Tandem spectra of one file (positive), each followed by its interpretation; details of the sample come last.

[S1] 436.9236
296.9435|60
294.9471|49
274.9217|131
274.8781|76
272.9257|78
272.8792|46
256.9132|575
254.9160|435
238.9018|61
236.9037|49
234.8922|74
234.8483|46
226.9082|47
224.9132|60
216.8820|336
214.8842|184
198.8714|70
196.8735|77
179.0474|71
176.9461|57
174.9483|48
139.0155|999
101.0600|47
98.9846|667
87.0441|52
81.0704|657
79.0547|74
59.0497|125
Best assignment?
Likely inorganic or metal-containing ion. Retention 358 s.

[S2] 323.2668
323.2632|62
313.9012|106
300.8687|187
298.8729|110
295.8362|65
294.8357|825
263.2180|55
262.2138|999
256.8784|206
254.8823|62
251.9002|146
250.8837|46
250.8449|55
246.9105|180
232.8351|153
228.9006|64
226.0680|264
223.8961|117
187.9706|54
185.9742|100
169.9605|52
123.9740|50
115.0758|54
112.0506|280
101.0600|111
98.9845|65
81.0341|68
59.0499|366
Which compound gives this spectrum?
Tentative composition C17H36N2NaO2+. Much of the strong signal is not assigned to this ion. Retention 361 s.

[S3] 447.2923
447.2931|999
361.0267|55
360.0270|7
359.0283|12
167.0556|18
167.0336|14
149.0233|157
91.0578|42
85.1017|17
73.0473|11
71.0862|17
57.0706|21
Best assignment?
Ion formula C21H44NaO8+; adduct and structure open. Another ion of the same compound would help confirm this. Retention 361 s.

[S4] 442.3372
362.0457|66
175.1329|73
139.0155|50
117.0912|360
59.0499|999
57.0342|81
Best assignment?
[M+NH4]+ of C21H44O8, probably PPG (7), CC(O)COC(C)COC(C)COC(C)COC(C)COC(C)COC(C)CO. Likely class: Organooxygen compounds. Retention 362 s.
Peak assignments: 175.1329 C9H19O3+; 117.0912 C6H13O2+; 59.0499 C3H7O+; 57.0342 C3H5O+
Possible structures for C21H44O8 [M+NH4]+ (probability): PPG (7), CC(O)COC(C)COC(C)COC(C)COC(C)COC(C)COC(C)CO, p=83%; CC(O)COCC(C)OCC(C)OCC(C)OCC(C)OCC(C)OCC(C)O, p=3%; not listed, p=14%

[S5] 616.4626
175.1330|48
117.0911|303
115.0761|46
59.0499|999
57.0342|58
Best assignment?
Tentatively PPG (10), CC(O)COC(C)COC(C)COC(C)COC(C)COC(C)COC(C)COC(C)COC(C)COC(C)CO (C30H62O11, [M+NH4]+). Likely class: Organooxygen compounds. Retention 363 s.
Peak assignments: 175.1330 C9H19O3+; 117.0911 C6H13O2+; 115.0761 C6H11O2+; 59.0499 C3H7O+; 57.0342 C3H5O+
Possible structures for C30H62O11 [M+NH4]+ (probability): PPG (10), CC(O)COC(C)COC(C)COC(C)COC(C)COC(C)COC(C)COC(C)COC(C)COC(C)CO, p=58%; CC(O)COC(C)COC(C)COC(C)COC(C)COCC(C)OCC(C)OCC(C)OCC(C)OCC(C)O, p=6%; not listed, p=36%

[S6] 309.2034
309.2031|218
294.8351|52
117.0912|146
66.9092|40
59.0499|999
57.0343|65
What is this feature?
Tentative composition C16H30NaO4+. This spectrum alone may not be enough to confirm it. Retention 364 s.
Peak assignments: 309.2031 C16H30NaO4+ (precursor); 117.0912 C6H13O2+; 59.0499 C3H7O+; 57.0343 C3H5O+
Possible structures for C16H30O4 [M+Na]+ (probability): 2,2,4-Trimethyl-1,3-pentadienol diisobutyrate, CC(C)C(=O)OCC(C)(C)C(OC(=O)C(C)C)C(C)C, p=43%; (3-butanoyloxy-2,2,4-trimethylpentyl) butanoate, CCCC(=O)OCC(C)(C)C(OC(=O)CCC)C(C)C, p=4%; 2,4,4-trimethylpentane-1,3-diyl bis(2-methylpropanoate), CC(C)C(=O)OCC(C)C(OC(=O)C(C)C)C(C)(C)C, p=4%; not listed, p=49%

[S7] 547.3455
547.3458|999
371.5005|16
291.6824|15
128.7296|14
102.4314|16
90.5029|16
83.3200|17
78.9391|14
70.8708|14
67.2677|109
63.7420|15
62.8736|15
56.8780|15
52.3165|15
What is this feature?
Tentative composition C26H52NaO10+. Another ion of the same compound would help confirm this. Retention 365 s.

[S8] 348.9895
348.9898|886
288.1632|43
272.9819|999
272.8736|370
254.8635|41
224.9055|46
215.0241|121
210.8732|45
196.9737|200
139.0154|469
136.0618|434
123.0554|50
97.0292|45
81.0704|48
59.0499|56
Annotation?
Likely Tris(1-chloro-2-propyl)phosphate, CC(CCl)OP(=O)(OC(C)CCl)OC(C)CCl or a close isomer (C9H18Cl3O4P, [M+Na]+). Likely class: Organic phosphoric acids and derivatives. Retention 368 s.
Peak assignments: 348.9898 C9H18Cl3NaO4P+ (precursor); 272.9819 C6H13Cl2NaO4P+; 196.9737 C3H8ClNaO4P+; 81.0704 C6H9+; 59.0499 C3H7O+
Possible structures for C9H18Cl3O4P [M+Na]+ (probability): Tris(1-chloro-2-propyl)phosphate, CC(CCl)OP(=O)(OC(C)CCl)OC(C)CCl, p=46%; Tris(3-chloropropyl) phosphate, O=P(OCCCCl)(OCCCCl)OCCCCl, p=9%; Tris(2-chloropropyl) phosphate, CC(Cl)COP(=O)(OCC(C)Cl)OCC(C)Cl, p=6%; bis(1-chloropropan-2-yl) 2-chloropropyl phosphate, CC(Cl)COP(=O)(OC(C)CCl)OC(C)CCl, p=5%; not listed, p=34%

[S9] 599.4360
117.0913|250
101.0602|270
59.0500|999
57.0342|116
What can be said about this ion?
[M+H]+ of C30H62O11; a weak lead is CC(O)COC(C)COC(C)COC(C)COC(C)COCC(C)OCC(C)OCC(C)OCC(C)OCC(C)O or something close to it. Likely class: Organooxygen compounds. Retention 370 s.
Peak assignments: 117.0913 C6H13O2+; 101.0602 C5H9O2+; 59.0500 C3H7O+; 57.0342 C3H5O+
Possible structures for C30H62O11 [M+H]+ (probability): PPG (10), CC(O)COC(C)COC(C)COC(C)COC(C)COC(C)COC(C)COC(C)COC(C)COC(C)CO, p=30%; CC(O)COC(C)COC(C)COC(C)COC(C)COCC(C)OCC(C)OCC(C)OCC(C)OCC(C)O, p=13%; not listed, p=57%

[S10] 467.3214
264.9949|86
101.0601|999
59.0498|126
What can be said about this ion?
Tentative composition C23H47O9+. Retention 370 s.
Peak assignments: 101.0601 C5H9O2+; 59.0498 C3H7O+
Possible structures for C23H46O9 [M+H]+ (probability): CC(=O)OC(C)COC(C)COC(C)COC(C)COC(C)COC(C)COC(C)CO (in silico), p=11%; not listed, p=89%

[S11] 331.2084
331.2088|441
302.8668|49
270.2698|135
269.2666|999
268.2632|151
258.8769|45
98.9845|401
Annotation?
Ion formula C15H32NaO6+; adduct and structure open. Another ion of the same compound would help confirm this. Much of the strong signal is not assigned to this ion. Retention 375 s.

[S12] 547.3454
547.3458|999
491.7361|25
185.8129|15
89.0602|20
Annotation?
Tentative composition C26H52NaO10+. Another ion of the same compound would help confirm this. Retention 377 s.

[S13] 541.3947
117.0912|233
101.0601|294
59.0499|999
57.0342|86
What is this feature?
[M+H]+ of C27H56O10, probably PPG (9), CC(O)COC(C)COC(C)COC(C)COC(C)COC(C)COC(C)COC(C)COC(C)CO. Likely class: Organooxygen compounds. Retention 379 s.
Peak assignments: 117.0912 C6H13O2+; 101.0601 C5H9O2+; 59.0499 C3H7O+; 57.0342 C3H5O+
Possible structures for C27H56O10 [M+H]+ (probability): PPG (9), CC(O)COC(C)COC(C)COC(C)COC(C)COC(C)COC(C)COC(C)COC(C)CO, p=71%; not listed, p=29%

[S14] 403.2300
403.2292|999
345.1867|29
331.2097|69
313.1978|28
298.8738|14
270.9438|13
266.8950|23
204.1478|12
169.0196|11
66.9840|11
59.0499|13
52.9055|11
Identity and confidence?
Tentative composition C18H36NaO8+. Retention 385 s.

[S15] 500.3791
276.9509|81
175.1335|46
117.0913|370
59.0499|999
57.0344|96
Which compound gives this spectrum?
[M+NH4]+ of C24H50O9, probably PPG (8), CC(O)COC(C)COC(C)COC(C)COC(C)COC(C)COC(C)COC(C)CO. Likely class: Organooxygen compounds. Retention 392 s.
Peak assignments: 175.1335 C9H19O3+; 117.0913 C6H13O2+; 59.0499 C3H7O+; 57.0344 C3H5O+
Possible structures for C24H50O9 [M+NH4]+ (probability): PPG (8), CC(O)COC(C)COC(C)COC(C)COC(C)COC(C)COC(C)COC(C)CO, p=71%; CC(O)COC(C)COC(C)COC(C)COCC(C)OCC(C)OCC(C)OCC(C)O, p=6%; not listed, p=23%

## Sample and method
Species: Bathymodiolus gladius
Instrument: Q Exactive
Preparation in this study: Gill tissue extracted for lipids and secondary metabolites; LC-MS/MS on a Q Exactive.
Material: gill tissue
Study: Bathymodiolus comp
Tags: metabolomics
Accession: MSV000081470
